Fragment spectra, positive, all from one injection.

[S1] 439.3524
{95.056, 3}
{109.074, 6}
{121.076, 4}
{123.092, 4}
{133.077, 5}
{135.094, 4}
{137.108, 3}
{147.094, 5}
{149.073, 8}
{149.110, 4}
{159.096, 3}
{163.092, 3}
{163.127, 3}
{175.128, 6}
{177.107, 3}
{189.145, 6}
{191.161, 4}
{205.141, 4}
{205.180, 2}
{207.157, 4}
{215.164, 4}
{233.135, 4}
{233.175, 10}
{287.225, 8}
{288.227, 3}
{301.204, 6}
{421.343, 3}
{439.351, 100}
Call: Small ions: 137.108 C8H13N2+, 123.092 C7H11N2+, 121.076 C7H9N2+. Formula: undetermined. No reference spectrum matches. It comes off at 6.7 min.

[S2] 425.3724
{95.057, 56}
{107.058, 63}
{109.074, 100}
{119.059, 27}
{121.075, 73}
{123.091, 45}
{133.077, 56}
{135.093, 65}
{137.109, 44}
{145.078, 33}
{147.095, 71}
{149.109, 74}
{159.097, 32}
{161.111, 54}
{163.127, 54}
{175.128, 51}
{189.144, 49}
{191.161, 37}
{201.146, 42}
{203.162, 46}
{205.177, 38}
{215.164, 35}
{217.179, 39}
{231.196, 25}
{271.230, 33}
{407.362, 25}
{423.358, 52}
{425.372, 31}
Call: Mass differences fit H2O to 407.362. Small ions: 123.091 C7H11N2+. Formula: undetermined. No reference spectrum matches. It comes off at 6.8 min.

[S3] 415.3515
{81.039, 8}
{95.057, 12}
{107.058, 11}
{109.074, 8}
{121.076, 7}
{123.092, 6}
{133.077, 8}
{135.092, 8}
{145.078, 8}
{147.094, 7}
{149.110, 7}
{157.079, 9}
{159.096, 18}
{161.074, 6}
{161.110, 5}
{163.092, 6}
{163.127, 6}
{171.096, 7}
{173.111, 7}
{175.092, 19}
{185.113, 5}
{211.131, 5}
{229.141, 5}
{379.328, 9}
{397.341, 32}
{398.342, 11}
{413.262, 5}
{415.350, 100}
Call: Mass differences fit H2O to 397.341. Small ions: 135.092 C8H11N2+, 123.092 C7H11N2+, 121.076 C7H9N2+. Formula: undetermined. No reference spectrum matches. It comes off at 6.8 min.

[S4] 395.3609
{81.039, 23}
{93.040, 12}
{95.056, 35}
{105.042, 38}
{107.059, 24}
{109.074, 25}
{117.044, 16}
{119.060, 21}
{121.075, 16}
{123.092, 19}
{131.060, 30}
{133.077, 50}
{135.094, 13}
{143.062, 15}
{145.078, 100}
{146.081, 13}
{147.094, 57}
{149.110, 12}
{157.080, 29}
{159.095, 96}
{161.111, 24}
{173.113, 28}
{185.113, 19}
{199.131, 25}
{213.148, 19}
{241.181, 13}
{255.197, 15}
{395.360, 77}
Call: Small ions: 131.060 C8H7N2+, 123.092 C7H11N2+. Formula: undetermined. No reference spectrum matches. It comes off at 6.8 min.

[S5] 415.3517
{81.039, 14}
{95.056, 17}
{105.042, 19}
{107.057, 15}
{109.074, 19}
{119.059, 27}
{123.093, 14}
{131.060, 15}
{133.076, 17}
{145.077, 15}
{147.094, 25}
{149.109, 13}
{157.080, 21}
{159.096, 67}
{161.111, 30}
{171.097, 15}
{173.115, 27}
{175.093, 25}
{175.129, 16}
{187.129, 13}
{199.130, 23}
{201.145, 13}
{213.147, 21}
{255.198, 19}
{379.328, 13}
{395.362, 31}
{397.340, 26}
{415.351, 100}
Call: Mass differences fit H2O to 397.340. Small ions: 133.076 C8H9N2+, 131.060 C8H7N2+. Formula: undetermined. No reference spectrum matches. It comes off at 6.8 min.

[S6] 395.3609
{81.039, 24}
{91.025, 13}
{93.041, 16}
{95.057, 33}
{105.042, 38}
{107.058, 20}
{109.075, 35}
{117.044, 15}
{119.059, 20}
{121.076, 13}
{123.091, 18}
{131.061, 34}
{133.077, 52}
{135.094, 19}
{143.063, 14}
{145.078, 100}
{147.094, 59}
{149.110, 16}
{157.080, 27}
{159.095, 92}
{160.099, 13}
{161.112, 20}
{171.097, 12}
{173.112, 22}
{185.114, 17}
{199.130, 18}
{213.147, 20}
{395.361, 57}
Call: Small ions: 131.061 C8H7N2+, 121.076 C7H9N2+. Formula: undetermined. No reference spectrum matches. It comes off at 6.9 min.

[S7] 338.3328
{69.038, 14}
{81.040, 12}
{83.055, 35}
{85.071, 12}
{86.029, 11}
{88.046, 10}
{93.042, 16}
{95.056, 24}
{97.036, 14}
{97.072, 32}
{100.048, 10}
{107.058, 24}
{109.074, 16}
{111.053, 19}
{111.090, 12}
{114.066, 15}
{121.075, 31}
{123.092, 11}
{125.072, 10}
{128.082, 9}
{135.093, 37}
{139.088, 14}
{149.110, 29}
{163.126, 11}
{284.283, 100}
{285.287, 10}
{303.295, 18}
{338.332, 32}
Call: Mass differences fit H2O + NH3 to 303.295. Small ions: 128.082 C5H10N3O+. Formula: undetermined. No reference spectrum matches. It comes off at 6.9 min.

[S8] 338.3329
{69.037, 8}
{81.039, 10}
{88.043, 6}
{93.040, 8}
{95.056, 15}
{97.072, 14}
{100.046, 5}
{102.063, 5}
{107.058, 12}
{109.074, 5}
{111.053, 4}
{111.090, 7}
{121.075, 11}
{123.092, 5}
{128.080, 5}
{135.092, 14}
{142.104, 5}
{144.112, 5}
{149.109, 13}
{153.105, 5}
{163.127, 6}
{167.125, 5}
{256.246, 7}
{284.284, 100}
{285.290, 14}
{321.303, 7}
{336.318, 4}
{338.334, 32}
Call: Small ions: 135.092 C8H11N2+, 123.092 C7H11N2+. Formula: undetermined. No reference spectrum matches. It comes off at 6.9 min.

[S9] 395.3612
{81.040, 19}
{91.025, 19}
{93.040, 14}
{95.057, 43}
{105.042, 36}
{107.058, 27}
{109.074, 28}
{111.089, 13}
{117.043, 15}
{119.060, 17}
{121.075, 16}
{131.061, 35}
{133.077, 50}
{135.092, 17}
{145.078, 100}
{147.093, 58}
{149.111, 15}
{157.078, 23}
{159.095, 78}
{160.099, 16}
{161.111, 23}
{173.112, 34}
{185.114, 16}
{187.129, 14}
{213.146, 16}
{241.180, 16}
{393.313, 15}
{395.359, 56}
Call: Small ions: 135.092 C8H11N2+, 131.061 C8H7N2+. Formula: undetermined. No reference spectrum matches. It comes off at 6.9 min.

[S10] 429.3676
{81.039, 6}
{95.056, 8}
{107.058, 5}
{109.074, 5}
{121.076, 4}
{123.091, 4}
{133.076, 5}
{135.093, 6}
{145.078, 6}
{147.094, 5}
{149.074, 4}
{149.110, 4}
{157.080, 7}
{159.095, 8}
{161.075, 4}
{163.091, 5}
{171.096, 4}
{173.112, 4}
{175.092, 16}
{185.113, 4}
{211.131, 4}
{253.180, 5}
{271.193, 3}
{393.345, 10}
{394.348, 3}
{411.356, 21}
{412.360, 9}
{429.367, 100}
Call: Mass differences fit H2O to 411.356, 2 H2O to 393.345. Small ions: 133.076 C8H9N2+, 123.091 C7H11N2+, 121.076 C7H9N2+. Formula: undetermined. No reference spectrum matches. It comes off at 6.9 min.

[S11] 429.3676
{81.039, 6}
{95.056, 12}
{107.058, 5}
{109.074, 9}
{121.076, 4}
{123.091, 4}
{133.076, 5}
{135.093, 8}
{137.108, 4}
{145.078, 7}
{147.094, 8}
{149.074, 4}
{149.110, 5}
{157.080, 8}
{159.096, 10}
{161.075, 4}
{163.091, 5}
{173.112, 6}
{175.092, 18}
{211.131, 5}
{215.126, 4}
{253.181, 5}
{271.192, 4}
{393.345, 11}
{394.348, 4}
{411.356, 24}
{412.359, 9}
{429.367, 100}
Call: Mass differences fit H2O to 411.356, 2 H2O to 393.345. Small ions: 133.076 C8H9N2+, 123.091 C7H11N2+, 121.076 C7H9N2+. Formula: undetermined. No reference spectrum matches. It comes off at 7.0 min.

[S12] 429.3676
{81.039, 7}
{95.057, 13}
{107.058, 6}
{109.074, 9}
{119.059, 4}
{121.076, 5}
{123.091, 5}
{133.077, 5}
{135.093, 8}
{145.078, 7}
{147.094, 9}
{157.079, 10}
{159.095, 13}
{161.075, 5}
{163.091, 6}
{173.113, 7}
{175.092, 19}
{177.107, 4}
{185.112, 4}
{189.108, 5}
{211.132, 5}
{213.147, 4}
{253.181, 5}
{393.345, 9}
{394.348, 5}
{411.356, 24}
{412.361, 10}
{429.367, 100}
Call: Mass differences fit H2O to 411.356, 2 H2O to 393.345. Small ions: 133.077 C8H9N2+, 121.076 C7H9N2+. Formula: undetermined. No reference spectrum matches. It comes off at 7.0 min.

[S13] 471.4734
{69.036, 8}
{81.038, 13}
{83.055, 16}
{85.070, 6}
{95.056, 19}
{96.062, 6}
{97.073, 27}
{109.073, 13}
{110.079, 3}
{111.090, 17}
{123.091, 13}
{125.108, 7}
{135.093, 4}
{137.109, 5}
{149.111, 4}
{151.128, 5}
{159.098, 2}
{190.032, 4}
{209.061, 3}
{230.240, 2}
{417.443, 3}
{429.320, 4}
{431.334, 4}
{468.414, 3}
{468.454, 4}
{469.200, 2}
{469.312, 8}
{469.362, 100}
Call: Small ions: 125.108 C7H13N2+, 123.091 C7H11N2+. Formula: undetermined. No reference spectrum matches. It comes off at 7.0 min.

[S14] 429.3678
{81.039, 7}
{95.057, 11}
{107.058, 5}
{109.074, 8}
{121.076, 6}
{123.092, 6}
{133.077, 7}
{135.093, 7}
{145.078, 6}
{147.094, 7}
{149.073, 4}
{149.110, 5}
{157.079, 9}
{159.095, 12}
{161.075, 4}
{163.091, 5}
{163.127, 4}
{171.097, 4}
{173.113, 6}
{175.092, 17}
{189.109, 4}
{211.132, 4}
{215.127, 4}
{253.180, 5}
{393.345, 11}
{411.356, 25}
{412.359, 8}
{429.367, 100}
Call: Mass differences fit H2O to 411.356, 2 H2O to 393.345. Small ions: 123.092 C7H11N2+, 121.076 C7H9N2+. Formula: undetermined. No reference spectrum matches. It comes off at 7.0 min.

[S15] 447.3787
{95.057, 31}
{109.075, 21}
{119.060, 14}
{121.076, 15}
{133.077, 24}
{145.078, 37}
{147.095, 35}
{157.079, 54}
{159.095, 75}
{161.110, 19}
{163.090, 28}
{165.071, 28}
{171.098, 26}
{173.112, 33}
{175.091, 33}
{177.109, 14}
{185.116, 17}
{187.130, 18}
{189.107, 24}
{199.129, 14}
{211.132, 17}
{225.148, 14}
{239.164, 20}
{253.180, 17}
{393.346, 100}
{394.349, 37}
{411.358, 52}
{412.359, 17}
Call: Mass differences fit 3 H2O to 393.346. Small ions: 121.076 C7H9N2+, 119.060 C7H7N2+. Formula: undetermined. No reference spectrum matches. It comes off at 7.0 min.

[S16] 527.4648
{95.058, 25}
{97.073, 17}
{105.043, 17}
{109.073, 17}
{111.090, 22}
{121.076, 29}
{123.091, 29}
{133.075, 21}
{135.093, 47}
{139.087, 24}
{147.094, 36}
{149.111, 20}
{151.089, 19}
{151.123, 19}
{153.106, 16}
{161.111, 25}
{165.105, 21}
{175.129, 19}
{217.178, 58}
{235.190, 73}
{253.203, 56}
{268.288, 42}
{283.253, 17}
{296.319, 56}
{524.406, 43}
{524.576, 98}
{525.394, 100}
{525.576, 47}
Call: Small ions: 151.123 C9H15N2+, 139.087 C7H11N2O+, 123.091 C7H11N2+, 121.076 C7H9N2+. Formula: undetermined. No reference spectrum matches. It comes off at 7.1 min.

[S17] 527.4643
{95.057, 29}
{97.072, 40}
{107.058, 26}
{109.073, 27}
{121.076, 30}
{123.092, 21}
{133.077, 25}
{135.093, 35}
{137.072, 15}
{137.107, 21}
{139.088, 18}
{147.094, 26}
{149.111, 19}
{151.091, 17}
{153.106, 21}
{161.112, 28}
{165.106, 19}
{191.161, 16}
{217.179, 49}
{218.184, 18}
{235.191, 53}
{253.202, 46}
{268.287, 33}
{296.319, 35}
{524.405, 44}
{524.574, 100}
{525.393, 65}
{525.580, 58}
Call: Small ions: 137.107 C8H13N2+, 123.092 C7H11N2+, 121.076 C7H9N2+. Formula: undetermined. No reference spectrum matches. It comes off at 7.1 min.

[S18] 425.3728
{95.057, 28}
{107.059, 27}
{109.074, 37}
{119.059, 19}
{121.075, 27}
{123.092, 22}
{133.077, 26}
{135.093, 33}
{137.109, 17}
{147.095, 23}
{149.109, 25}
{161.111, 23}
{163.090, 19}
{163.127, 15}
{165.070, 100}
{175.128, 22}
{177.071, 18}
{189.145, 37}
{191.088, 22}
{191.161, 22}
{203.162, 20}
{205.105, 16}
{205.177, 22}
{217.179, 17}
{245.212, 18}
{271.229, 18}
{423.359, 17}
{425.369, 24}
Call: Small ions: 165.070 C13H9+, 123.092 C7H11N2+. Formula: undetermined. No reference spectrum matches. It comes off at 7.3 min.

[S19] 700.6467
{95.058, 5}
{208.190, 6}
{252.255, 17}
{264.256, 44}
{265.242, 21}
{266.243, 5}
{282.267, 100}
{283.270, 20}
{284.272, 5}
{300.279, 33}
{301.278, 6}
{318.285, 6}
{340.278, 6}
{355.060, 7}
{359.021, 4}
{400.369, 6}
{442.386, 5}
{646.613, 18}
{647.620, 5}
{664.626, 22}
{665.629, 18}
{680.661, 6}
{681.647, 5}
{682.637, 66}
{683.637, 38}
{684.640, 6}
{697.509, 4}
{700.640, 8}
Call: Ion formula probably C42H86NO6+. This scan alone may not settle the call. It comes off at 7.3 min.

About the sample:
Sample origin: Trachymyrmex septentrionalis and its fungal garden
MS platform: impact HD
Study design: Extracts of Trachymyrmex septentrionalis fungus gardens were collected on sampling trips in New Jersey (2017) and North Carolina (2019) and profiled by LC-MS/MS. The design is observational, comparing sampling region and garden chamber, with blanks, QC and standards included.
Material: fungus garden
Latitude and longitude as deposited: 35.86 N, 78.76 W
Extract: dichloromethane:methanol 2:1
Dataset: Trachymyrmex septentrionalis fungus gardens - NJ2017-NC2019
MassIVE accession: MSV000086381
